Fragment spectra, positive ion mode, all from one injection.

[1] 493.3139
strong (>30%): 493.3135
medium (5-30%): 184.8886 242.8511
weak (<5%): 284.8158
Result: Ion formula probably C26H46NaO7+. This ion alone may not settle the call. It comes off at 9.6 min.

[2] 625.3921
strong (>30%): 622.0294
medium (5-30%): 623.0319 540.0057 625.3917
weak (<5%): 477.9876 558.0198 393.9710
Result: Ion formula probably C34H57O10+. The call may need more than this one scan. Some main peaks are unassigned, so the spectrum may be mixed. It comes off at 9.7 min.

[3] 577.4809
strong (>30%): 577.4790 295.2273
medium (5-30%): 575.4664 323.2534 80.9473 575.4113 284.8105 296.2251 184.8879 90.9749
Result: Ion formula probably C34H66NaO5+. A better scan would help confirm this. It comes off at 9.8 min.

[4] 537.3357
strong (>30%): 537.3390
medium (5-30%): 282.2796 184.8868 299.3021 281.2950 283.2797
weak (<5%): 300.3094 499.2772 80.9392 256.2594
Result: Ion formula probably C28H50NaO8+. This ion alone may not settle the call. It comes off at 9.8 min.

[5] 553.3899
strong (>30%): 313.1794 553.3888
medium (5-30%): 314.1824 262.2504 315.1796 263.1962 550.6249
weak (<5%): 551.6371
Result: Ion formula probably C30H58NaO5S+. (p = 0.71). It comes off at 9.8 min.
Possible structures for C30H58O5S [M+Na]+ (probability): 0.37 Didodecyl 3,3'-sulphinylbispropionate, CCCCCCCCCCCCOC(=O)CC[S+]([O-])CCC(=O)OCCCCCCCCCCCC; 0.63 none of these

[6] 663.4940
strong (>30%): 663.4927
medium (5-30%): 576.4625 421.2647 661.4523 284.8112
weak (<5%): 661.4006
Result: [M+Na]+ of C36H68N2O7; a weak lead is Topostin D (D640), CCCCCCCCCCCCCC(CC(=O)NCC(=O)NC(CO)C(=O)O)OC(=O)CCCCCCCCCCCC(C)C or something close to it. A better scan would help confirm this. (p = 0.52). It comes off at 9.9 min.
Assigned peaks: 663.4927 = C36H68N2NaO7+ precursor; 421.2647 = C21H38N2NaO5+
Possible structures for C36H68N2O7 [M+Na]+ (probability): 0.30 CC(C)CCCCCCCCCCCC(=O)OC(CCCCCCCCCCC(C)C)CC(=O)NCC(=O)NC(CO)C(=O)O; 0.10 Topostin D (D640), CCCCCCCCCCCCCC(CC(=O)NCC(=O)NC(CO)C(=O)O)OC(=O)CCCCCCCCCCCC(C)C; 0.04 NAGlySer 15:0/16:0, CCCCCCCCCCCCCCC(=O)OC(CCCCCCCC)CCCCCCC(=O)NCC(=O)NC(CO)C(=O)O; 0.03 CC(C)CCCCCCCCCCCC(CC(=O)NCC(=O)NC(CO)C(=O)O)OC(=O)CCCCCCCCCCC(C)C (in silico); 0.53 none of these

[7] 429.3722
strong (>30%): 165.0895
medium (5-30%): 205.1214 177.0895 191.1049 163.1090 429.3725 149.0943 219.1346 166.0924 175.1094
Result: Ion C29H49O2+, likely [M+H]+ of C29H48O2; structure open. Likely class: Prenol lipids. (p = 0.72). It comes off at 9.9 min.
Assigned peaks: 429.3725 = C29H49O2+ precursor; 219.1346 = C14H19O2+; 205.1214 = C13H17O2+; 191.1049 = C12H15O2+; 177.0895 = C11H13O2+; 175.1094 = C12H15O+; 165.0895 = C10H13O2+; 163.1090 = C11H15O+; 149.0943 = C10H13O+
Possible structures for C29H48O2 [M+H]+ (probability): 0.30 C=C(C)CCCC(C)CCCC(C)CCCC1(C)CCc2c(C)c(O)c(C)c(C)c2O1; 0.03 C=C(C)C(CCC(C)CCCC(C)C)CCC1(C)CCc2c(C)c(O)c(C)c(C)c2O1; 0.67 none of these

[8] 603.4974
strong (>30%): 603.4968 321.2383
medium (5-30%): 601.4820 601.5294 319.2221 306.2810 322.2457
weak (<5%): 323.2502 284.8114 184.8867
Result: Ion C36H68NaO5+, likely [M+Na]+ of C36H68O5; structure open. (p = 0.82). It comes off at 9.9 min.
Assigned peaks: 603.4968 = C36H68NaO5+ precursor; 323.2502 = C18H36NaO3+
Possible structures for C36H68O5 [M+Na]+ (probability): 0.25 12-[(Z,12R)-12-hydroxyoctadec-9-enoyl]oxyoctadecanoic acid, CCCCCCC(O)CC=CCCCCCCCC(=O)OC(CCCCCC)CCCCCCCCCCC(=O)O; 0.07 [(Z,12R)-12-hydroxyoctadec-9-enoyl] 12-hydroxyoctadecanoate, CCCCCCC(O)CC=CCCCCCCCC(=O)OC(=O)CCCCCCCCCCC(O)CCCCCC; 0.68 none of these

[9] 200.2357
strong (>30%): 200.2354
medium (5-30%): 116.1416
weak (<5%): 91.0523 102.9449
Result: Ion formula probably C13H30N+. Likely class: Organonitrogen compounds. (p = 0.89). It comes off at 10.0 min.
Assigned peaks: 200.2354 = C13H30N+ precursor; 116.1416 = C7H18N+ (loss of C6H12)

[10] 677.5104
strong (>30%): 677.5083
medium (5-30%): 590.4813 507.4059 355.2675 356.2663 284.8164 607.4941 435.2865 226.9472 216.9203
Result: Ion C37H70N2NaO7+, likely [M+Na]+ of C37H70N2O7; structure open. Likely class: Carboxylic acids and derivatives. A better scan would help confirm this. (p = 0.87). It comes off at 10.0 min.
Possible structures for C37H70N2O7 [M+Na]+ (probability): 0.39 CC(C)CCCCCCCCCCCC(=O)OC(CCCCCCCCCCCC(C)C)CC(=O)NCC(=O)NC(CO)C(=O)O; 0.06 NAGlySer 15:0/17:0, CCCCCCCCCCCCCCC(=O)OC(CCCCCCCC)CCCCCCCC(=O)NCC(=O)NC(CO)C(=O)O; 0.04 CCCC(C)CCCCCCCCCC(CC(=O)NCC(=O)NC(CO)C(=O)O)OC(=O)CCCCCCCCCCCC(C)C; 0.51 none of these

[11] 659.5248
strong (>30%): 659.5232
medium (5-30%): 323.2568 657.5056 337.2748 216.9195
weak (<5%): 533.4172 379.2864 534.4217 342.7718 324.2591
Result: Composition C39H72NaO6+; not identified further. This ion alone may not settle the call. It comes off at 10.1 min.

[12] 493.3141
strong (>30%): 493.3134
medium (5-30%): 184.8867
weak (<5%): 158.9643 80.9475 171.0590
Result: Ion formula probably C26H46NaO7+. This ion alone may not settle the call. It comes off at 10.2 min.

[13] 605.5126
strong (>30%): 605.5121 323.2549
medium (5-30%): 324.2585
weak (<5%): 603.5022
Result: Ion C36H70NaO5+, likely [M+Na]+ of C36H70O5; structure open. This ion alone may not settle the call. (p = 0.73). It comes off at 10.2 min.

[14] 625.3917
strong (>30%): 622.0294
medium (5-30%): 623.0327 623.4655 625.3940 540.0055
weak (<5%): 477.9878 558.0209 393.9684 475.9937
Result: Ion formula probably C32H58NaO10+. This ion alone may not settle the call. Some main peaks are unassigned, so the spectrum may be mixed. It comes off at 10.3 min.

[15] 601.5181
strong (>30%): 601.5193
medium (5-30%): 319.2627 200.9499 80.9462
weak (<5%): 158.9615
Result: Ion formula probably C39H69O4+. A better scan would help confirm this. It comes off at 10.4 min.

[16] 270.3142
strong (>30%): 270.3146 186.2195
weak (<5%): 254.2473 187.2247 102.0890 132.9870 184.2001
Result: Composition C18H40N+; not identified further. Likely class: Organonitrogen compounds. A better scan would help confirm this. (p = 0.98). It comes off at 10.8 min.
Assigned peaks: 270.3146 = C18H40N+ precursor; 186.2195 = C12H28N+ (loss of C6H12)

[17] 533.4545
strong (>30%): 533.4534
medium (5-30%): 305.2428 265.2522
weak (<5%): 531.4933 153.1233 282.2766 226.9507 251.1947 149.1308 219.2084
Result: Ion formula probably C34H61O4+. A better scan would help confirm this. It comes off at 10.8 min.

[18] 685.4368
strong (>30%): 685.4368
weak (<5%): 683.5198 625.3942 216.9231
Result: Composition C42H63NaO4P+; not identified further. This ion alone may not settle the call. It comes off at 10.9 min.

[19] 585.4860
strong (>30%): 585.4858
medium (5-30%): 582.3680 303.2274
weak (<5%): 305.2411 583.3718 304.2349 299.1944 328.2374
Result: Composition C36H66NaO4+; not identified further. Likely class: Fatty Acyls. (p = 0.94). It comes off at 10.9 min.

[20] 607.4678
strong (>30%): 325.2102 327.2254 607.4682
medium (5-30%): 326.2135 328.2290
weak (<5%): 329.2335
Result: Ion C38H64NaO4+, likely [M+Na]+ of C38H64O4; structure open. A better scan would help confirm this. (p = 0.84). It comes off at 10.9 min.
Possible structures for C38H64O4 [M+Na]+ (probability): 0.19 CCCCCC=CCC=CCC=CCC=CCCCC(=O)OC(CC=CCCCCCCCC(=O)O)CCCCCC; 0.06 CCC=CCC=CCC=CCC=CCC=CCCCC(=O)OC(CCCCCCCCC)CCCCCCCC(=O)O; 0.04 CCC=CCC=CCC=CCC=CCC=CCCCC(=O)OC(CCCCCCCC)CCCCCCCCC(=O)O; 0.04 CCC=CCC=CCC=CCC=CCC=CCCCC(=O)OC(CCCCCCC)CCCCCCCCCC(=O)O; 0.67 none of these

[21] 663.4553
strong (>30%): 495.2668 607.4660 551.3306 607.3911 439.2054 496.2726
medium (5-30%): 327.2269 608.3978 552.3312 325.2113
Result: Composition C42H64O4P+; not identified further. A better scan would help confirm this. It comes off at 10.9 min.

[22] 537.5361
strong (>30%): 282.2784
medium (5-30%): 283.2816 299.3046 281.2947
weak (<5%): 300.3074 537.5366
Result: [M+H]+ of C34H68N2O2; a weak lead is N-[2-(hexadecanoylamino)ethyl]hexadecanamide, CCCCCCCCCCCCCCCC(=O)NCCNC(=O)CCCCCCCCCCCCCCC or something close to it. (p = 0.68). It comes off at 11.4 min.
Assigned peaks: 299.3046 = C18H39N2O+; 282.2784 = C18H36NO+; 281.2947 = C18H37N2+
Possible structures for C34H68N2O2 [M+H]+ (probability): 0.68 N-[2-(hexadecanoylamino)ethyl]hexadecanamide, CCCCCCCCCCCCCCCC(=O)NCCNC(=O)CCCCCCCCCCCCCCC; 0.32 none of these

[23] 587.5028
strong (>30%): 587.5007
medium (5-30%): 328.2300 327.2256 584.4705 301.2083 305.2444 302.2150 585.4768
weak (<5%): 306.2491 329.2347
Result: Ion formula probably C36H68NaO4+. It comes off at 11.4 min.

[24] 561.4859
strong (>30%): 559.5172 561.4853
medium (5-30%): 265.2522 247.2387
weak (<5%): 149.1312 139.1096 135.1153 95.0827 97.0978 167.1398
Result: Ion formula probably C34H66NaO4+. This ion alone may not settle the call. Some main peaks are unassigned, so the spectrum may be mixed. It comes off at 11.4 min.

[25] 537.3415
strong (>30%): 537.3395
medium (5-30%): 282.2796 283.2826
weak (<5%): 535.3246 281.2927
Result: Ion formula probably C30H49O8+. A better scan would help confirm this. It comes off at 11.9 min.

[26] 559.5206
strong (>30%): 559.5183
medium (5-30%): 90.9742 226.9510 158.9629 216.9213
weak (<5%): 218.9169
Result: Likely inorganic or metal-containing ion. (p = 0.80). It comes off at 11.9 min.

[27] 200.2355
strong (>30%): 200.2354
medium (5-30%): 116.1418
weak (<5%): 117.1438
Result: Composition C13H30N+; not identified further. (p = 1.00). It comes off at 12.1 min.
Assigned peaks: 200.2354 = C13H30N+ precursor; 116.1418 = C7H18N+ (loss of C6H12)

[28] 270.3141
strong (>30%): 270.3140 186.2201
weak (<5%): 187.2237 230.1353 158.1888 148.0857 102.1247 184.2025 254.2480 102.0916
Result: Composition C18H40N+; not identified further. Likely class: Organonitrogen compounds. A better scan would help confirm this. (p = 0.98). It comes off at 12.2 min.
Assigned peaks: 270.3140 = C18H40N+ precursor; 186.2201 = C12H28N+ (loss of C6H12); 184.2025 = C12H26N+ (loss of C6H14); 158.1888 = C10H24N+ (loss of C8H16)

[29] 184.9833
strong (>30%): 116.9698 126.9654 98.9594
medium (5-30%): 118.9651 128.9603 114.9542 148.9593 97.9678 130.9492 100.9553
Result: Likely inorganic or metal-containing ion. (p = 0.80). It comes off at 12.3 min.

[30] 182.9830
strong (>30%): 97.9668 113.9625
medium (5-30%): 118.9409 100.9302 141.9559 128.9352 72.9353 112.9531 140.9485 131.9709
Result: Likely inorganic or metal-containing ion. (p = 0.80). It comes off at 12.4 min.

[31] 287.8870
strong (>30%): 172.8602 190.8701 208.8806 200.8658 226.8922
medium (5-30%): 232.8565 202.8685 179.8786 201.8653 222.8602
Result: Likely inorganic or metal-containing ion. (p = 0.80). It comes off at 12.4 min.

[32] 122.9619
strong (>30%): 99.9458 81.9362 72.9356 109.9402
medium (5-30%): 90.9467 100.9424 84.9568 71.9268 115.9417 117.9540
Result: Likely inorganic or metal-containing ion. (p = 0.80). It comes off at 12.4 min.

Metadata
Sample origin: Homo sapiens
Mass spectrometer: maXis
Preparation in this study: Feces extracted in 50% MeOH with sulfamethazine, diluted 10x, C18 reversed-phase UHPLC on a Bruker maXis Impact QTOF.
This injection: treatment: no buffer; method: C18 RP-UHPLC, Bruker maXis Impact; clinical group: HIV infection with opioid and methamphetamine addiction; extract: 50% methanol; material: feces
Title: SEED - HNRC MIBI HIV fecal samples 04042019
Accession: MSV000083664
